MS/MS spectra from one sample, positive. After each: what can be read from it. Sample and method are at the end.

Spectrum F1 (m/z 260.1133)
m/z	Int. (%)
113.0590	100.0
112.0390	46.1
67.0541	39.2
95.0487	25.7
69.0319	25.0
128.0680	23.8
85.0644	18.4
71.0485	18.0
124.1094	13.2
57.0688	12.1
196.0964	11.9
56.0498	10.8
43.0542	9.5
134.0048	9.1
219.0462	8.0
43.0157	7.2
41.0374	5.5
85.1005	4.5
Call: Ion formula probably C11H18NO6+. tR 0.6 min.

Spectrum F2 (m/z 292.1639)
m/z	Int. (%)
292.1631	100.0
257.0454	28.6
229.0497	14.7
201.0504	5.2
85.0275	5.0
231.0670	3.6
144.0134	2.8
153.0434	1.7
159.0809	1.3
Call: Ion formula C13H23N3NaO3+; adduct and structure open. Another ion of the same compound would help confirm this. tR 0.6 min.

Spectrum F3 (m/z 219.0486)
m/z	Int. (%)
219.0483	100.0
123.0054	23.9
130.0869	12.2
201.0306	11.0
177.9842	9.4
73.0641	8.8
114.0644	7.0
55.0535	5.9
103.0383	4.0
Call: Low-mass fragments fit 103.0383 C4H7O3+, 55.0535 C4H7+. tR 0.6 min.

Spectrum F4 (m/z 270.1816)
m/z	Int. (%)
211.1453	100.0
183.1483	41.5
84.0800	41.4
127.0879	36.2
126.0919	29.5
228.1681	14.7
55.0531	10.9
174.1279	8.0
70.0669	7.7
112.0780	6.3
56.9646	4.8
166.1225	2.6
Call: Likely formula C13H23N3O3 ([M+H]+, ion C13H24N3O3+). tR 0.7 min.
Ranked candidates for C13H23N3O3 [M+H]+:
CC(=O)NCCCCC1NC(=O)C(C(C)C)NC1=O (in silico) 16%
other 84%

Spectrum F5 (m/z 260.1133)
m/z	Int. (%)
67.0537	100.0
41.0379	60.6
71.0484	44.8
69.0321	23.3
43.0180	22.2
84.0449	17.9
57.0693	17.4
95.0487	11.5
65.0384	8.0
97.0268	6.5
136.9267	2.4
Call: Ion formula probably C11H18NO6+. tR 0.6 min.

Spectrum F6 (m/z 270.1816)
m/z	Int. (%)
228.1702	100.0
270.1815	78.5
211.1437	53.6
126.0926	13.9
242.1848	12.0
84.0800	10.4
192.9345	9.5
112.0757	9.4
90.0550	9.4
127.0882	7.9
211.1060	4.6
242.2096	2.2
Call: Likely formula C13H23N3O3 ([M+H]+, ion C13H24N3O3+). This scan alone may not settle the call. tR 0.7 min.
Ranked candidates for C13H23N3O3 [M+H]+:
CC(=O)NCCCCC1NC(=O)C(C(C)C)NC1=O (in silico) 15%
other 85%

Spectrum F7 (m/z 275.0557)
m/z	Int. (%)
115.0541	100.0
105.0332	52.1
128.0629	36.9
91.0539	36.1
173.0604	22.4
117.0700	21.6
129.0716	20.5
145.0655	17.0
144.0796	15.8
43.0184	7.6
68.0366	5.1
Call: Ion formula probably C14H11O6+. tR 0.6 min.
Ranked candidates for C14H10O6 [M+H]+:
3-[2-(2,5-dioxooxolan-3-yl)phenyl]oxolane-2,5-dione, O=C1CC(c2ccccc2C2CC(=O)OC2=O)C(=O)O1 14%
3-[4-(2,5-dioxooxolan-3-yl)phenyl]oxolane-2,5-dione, O=C1CC(c2ccc(C3CC(=O)OC3=O)cc2)C(=O)O1 4%
other 82%

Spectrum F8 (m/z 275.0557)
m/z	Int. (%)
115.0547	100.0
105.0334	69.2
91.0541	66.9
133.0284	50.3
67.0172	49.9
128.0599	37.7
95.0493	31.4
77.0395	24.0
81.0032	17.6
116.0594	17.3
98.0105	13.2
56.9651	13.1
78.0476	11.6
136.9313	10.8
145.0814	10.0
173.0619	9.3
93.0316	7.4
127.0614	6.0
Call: Ion formula probably C14H11O6+. This scan alone may not settle the call. tR 0.6 min.

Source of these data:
Organism: Penicillium phoeniceum
Mass spectrometer: 6545 Q-TOF LC/MS
This injection: strain: DTO 259-B9; genotype: wild type; medium: CY90; extract: diluted in acetonitrile; time: 11 days
Project: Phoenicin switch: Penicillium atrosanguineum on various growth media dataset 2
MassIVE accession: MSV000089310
